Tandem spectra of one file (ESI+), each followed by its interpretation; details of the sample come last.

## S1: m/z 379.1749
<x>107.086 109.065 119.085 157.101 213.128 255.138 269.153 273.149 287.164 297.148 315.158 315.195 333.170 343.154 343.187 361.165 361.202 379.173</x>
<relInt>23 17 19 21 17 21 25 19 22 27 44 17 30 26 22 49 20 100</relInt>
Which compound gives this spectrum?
By mass alone: 119.085 C9H11+, 109.065 C7H9O+, 107.086 C8H11+. RT 6.9 min.

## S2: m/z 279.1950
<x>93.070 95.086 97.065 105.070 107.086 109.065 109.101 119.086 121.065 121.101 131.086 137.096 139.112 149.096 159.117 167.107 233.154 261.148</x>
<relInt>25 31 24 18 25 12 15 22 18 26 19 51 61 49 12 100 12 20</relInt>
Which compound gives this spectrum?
By mass alone: 149.096 C10H13O+, 139.112 C9H15O+, 137.096 C9H13O+, 121.101 C9H13+, 95.086 C7H11+. RT 6.9 min.

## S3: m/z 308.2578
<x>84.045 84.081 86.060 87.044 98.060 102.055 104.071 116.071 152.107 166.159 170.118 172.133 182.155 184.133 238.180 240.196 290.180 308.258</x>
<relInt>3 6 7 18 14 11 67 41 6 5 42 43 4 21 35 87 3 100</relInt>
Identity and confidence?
By mass alone: 172.133 C9H18NO2+, 170.118 C9H16NO2+, 116.071 C5H10NO2+, 104.071 C4H10NO2+, 87.044 C4H7O2+. RT 7.0 min.

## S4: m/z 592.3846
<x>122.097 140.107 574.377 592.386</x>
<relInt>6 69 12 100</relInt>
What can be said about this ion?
By mass alone: 140.107 C8H14NO+, 122.097 C8H12N+. RT 7.0 min.

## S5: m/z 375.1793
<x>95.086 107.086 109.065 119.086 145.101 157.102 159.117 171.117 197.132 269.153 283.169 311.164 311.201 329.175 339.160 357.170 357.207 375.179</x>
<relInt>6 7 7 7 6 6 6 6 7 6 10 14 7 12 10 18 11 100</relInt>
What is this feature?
By mass alone: 171.117 C13H15+, 119.086 C9H11+, 109.065 C7H9O+, 107.086 C8H11+, 95.086 C7H11+. RT 7.0 min.

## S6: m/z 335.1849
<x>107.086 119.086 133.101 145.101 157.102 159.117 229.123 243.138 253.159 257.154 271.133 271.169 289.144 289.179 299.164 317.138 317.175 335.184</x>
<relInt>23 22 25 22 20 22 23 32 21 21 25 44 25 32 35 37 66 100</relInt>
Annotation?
By mass alone: 119.086 C9H11+, 107.086 C8H11+. RT 7.0 min.

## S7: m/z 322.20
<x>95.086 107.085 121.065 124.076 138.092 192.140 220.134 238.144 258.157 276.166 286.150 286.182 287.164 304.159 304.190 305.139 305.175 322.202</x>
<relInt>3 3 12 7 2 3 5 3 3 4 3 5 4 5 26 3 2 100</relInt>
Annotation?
By mass alone: 138.092 C8H12NO+, 124.076 C7H10NO+, 121.065 C8H9O+, 107.085 C8H11+, 95.086 C7H11+. RT 7.0 min.

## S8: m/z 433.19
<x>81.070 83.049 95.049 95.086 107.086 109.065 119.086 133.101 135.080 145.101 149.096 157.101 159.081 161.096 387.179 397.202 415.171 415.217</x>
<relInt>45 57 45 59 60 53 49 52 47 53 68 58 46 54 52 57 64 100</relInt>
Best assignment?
By mass alone: 149.096 C10H13O+, 109.065 C7H9O+, 107.086 C8H11+, 95.086 C7H11+, 83.049 C5H7O+. RT 7.0 min.

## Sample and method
Source given for the study: environmental samples
Mass spectrometer: Q Exactive
Study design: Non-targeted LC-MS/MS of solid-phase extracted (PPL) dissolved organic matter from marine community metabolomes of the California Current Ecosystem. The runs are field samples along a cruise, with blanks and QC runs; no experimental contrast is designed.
Material: seawater dissolved organic matter
Extract: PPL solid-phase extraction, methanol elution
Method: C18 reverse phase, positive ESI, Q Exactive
Latitude and longitude as deposited: 34.85 N, 121.49 W
Title: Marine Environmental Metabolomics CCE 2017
